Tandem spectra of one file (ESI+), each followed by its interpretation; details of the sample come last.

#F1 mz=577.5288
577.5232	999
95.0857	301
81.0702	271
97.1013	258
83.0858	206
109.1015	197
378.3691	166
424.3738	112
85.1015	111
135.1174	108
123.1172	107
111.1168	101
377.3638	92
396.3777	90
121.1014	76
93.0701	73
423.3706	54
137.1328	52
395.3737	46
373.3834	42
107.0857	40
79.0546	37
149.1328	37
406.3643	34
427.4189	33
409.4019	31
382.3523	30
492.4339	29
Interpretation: By mass alone: 109.1015 C8H13+, 97.1013 C7H13+, 95.0857 C7H11+, 83.0858 C6H11+, 81.0702 C6H9+. No confident formula. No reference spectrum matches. tR 7.1 min.

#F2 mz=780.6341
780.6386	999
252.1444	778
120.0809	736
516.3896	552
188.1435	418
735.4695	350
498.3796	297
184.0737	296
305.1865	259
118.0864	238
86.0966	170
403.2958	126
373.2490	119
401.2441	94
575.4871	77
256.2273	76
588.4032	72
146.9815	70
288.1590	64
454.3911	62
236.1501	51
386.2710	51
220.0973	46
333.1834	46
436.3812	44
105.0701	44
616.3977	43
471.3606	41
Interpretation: By mass alone: 120.0809 C8H10N+, 118.0864 C5H12NO2+, 105.0701 C8H9+, 86.0966 C5H12N+. Commonly read as 120.0809 (phenylalanine immonium), though other structures fit. No confident formula. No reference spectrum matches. tR 7.5 min.

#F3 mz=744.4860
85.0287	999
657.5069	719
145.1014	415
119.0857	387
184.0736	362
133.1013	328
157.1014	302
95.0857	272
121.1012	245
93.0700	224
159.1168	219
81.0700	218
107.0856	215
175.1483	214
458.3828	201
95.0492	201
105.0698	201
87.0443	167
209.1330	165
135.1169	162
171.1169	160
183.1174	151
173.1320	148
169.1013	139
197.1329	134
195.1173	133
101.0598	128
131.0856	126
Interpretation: By mass alone: 157.1014 C12H13+, 145.1014 C11H13+, 133.1013 C10H13+, 119.0857 C9H11+, 85.0287 C4H5O2+. No confident formula. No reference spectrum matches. tR 7.5 min.

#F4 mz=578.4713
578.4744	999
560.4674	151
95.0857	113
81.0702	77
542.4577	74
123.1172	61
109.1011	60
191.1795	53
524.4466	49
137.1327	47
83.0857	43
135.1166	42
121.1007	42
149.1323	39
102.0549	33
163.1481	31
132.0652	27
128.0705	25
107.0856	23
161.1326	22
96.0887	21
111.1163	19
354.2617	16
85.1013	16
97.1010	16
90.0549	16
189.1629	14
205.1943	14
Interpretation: [M+H]+ of C32H64O8; a weak lead is CC(O)CCCCCCCCCCCCCCCCCCCCCC(O)CCOC1OC(CO)C(O)C(O)C1O or something close to it. What was isolated is the M+1 isotope of that ion. Estimated probability 0.64. tR 7.2 min.

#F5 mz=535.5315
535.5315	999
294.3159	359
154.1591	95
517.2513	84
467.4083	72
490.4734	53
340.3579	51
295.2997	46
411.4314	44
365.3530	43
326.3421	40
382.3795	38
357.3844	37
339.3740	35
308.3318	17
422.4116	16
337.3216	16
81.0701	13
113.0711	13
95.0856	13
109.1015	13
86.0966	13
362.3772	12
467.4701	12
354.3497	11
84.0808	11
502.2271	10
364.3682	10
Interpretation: Neutral losses: C2H7N to 490.4734. Best ion formula, uncertain: C33H67N4O+. Estimated probability 0.56. tR 7.6 min.

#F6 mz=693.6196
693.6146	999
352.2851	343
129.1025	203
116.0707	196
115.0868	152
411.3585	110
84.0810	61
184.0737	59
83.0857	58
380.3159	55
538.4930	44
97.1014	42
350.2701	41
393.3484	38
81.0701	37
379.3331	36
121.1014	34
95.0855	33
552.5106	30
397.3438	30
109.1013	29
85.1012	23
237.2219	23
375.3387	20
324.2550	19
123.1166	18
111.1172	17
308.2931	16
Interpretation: By mass alone: 129.1025 C6H13N2O+, 116.0707 C5H10NO2+, 115.0868 C5H11N2O+, 84.0810 C5H10N+, 83.0857 C6H11+. Commonly read as 84.0810 (lysine or pipecolate immonium), though other structures fit. No confident formula. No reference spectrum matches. tR 7.2 min.

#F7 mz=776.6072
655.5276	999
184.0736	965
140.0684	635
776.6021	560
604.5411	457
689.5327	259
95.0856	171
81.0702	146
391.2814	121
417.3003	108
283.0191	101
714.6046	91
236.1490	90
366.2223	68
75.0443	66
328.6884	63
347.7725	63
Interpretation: By mass alone: 95.0856 C7H11+, 81.0702 C6H9+, 75.0443 C3H7O2+. No confident formula. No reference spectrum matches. tR 7.4 min.

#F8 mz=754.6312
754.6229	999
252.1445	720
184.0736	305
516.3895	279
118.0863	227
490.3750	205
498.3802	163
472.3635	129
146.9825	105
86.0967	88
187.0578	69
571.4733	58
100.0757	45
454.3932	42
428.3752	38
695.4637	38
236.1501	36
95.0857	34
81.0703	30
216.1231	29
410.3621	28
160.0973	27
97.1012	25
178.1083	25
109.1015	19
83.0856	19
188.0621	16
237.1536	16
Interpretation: By mass alone: 118.0863 C5H12NO2+, 100.0757 C5H10NO+, 86.0967 C5H12N+. No confident formula. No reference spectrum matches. tR 7.2 min.

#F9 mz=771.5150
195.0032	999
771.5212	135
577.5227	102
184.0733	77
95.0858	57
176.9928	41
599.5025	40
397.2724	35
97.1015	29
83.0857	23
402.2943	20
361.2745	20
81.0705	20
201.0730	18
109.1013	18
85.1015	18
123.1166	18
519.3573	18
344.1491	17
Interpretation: Main product ions: 195.0032 C3H9NaO6P+, 176.9928 C3H7NaO5P+, 95.0858 C7H11+. Best ion formula, uncertain: C40H77NaO10P+. tR 7.5 min.

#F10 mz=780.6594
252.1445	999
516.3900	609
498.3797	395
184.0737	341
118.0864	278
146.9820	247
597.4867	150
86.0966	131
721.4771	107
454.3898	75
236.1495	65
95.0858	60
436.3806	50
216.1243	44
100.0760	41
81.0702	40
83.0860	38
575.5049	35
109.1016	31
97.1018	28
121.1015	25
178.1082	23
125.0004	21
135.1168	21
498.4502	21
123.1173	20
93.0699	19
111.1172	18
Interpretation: By mass alone: 118.0864 C5H12NO2+, 95.0858 C7H11+, 86.0966 C5H12N+. No confident formula. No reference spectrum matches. tR 7.6 min.

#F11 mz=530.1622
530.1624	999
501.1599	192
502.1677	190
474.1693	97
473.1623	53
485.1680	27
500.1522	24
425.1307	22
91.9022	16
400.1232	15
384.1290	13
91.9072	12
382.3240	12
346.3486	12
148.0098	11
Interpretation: Neutral losses: CO to 502.1677, CH2O to 500.1522. No confident formula. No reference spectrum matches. tR 7.0 min.

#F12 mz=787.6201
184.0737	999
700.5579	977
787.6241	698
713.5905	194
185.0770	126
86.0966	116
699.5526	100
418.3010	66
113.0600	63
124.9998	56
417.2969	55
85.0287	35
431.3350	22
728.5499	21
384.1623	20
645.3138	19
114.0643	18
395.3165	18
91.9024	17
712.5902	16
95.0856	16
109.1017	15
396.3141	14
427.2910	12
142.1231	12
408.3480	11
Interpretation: By mass alone: 113.0600 C6H9O2+, 86.0966 C5H12N+. No confident formula. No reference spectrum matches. tR 7.5 min.

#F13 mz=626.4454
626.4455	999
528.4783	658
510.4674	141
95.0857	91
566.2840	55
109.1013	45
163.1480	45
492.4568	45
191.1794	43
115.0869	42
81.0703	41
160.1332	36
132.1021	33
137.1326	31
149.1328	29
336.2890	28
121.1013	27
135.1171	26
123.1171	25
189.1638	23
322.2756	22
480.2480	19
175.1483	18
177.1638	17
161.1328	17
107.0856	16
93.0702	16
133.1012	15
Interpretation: Best ion formula, uncertain: C35H64NO6S+. Estimated probability 0.66. tR 7.4 min.
Candidates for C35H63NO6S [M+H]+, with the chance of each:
  CC(CCC(OS(=O)(=O)O)C(O)C(O)CN)C1CCC2(C)C1CCC1(C)C2CCC2C3(C)CCCC(C)(C)C3CCC21C (in silico) (0.09)
  CC(CCC(O)C(O)C(CN)OS(=O)(=O)O)C1CCC2(C)C1CCC1(C)C2CCC2C3(C)CCCC(C)(C)C3CCC21C (in silico) (0.06)
  not listed (0.85)

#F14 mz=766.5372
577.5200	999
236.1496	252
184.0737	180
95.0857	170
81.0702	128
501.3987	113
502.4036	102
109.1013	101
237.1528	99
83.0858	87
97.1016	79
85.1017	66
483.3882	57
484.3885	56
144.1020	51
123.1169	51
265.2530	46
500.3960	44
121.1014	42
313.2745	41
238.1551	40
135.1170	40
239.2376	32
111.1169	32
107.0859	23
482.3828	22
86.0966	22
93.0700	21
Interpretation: Best ion formula, uncertain: C43H77NO8P+. Estimated probability 0.56. tR 7.0 min.

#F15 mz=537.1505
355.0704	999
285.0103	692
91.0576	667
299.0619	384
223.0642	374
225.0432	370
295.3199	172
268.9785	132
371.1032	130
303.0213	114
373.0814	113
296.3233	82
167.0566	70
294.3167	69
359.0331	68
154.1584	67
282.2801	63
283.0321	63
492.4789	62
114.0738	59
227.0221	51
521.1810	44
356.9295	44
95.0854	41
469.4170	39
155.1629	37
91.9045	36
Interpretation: Reads as siloxane background ion. Estimated probability 0.95. tR 7.6 min.

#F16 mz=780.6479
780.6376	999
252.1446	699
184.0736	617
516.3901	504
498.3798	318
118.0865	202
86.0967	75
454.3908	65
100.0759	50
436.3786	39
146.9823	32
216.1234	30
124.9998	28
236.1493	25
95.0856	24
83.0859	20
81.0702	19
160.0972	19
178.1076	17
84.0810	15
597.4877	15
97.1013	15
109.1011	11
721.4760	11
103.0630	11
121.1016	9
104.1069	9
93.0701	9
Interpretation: By mass alone: 118.0865 C5H12NO2+, 100.0759 C5H10NO+, 86.0967 C5H12N+. No confident formula. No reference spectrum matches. tR 7.1 min.

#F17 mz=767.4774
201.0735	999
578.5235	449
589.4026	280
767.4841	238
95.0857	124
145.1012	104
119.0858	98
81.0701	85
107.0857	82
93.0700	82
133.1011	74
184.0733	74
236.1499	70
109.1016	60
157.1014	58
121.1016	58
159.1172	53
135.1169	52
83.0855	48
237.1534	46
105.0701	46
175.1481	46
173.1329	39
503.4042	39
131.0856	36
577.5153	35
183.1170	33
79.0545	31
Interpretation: By mass alone: 145.1012 C11H13+, 119.0858 C9H11+, 107.0857 C8H11+, 95.0857 C7H11+, 81.0701 C6H9+. No confident formula. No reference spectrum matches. tR 7.6 min.

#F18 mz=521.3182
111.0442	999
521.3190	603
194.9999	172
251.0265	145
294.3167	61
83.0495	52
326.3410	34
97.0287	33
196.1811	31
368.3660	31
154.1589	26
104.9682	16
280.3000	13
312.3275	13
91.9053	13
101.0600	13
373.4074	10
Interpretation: By mass alone: 111.0442 C6H7O2+, 83.0495 C5H7O+. No confident formula. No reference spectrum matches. tR 7.6 min.

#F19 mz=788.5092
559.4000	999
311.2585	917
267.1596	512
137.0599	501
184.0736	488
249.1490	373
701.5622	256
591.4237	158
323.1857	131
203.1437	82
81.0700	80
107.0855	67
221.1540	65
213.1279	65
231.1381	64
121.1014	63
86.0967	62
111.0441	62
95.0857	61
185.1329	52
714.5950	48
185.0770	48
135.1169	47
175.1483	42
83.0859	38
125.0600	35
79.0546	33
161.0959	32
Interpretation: By mass alone: 121.1014 C9H13+, 111.0441 C6H7O2+, 107.0855 C8H11+, 86.0967 C5H12N+, 81.0700 C6H9+. No confident formula. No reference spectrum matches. tR 7.1 min.

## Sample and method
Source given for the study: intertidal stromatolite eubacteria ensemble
MS platform: Q Exactive
Preparation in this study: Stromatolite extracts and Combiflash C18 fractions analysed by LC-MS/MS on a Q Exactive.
Flag: 10
Setting: intertidal pool
Material: stromatolite
Title: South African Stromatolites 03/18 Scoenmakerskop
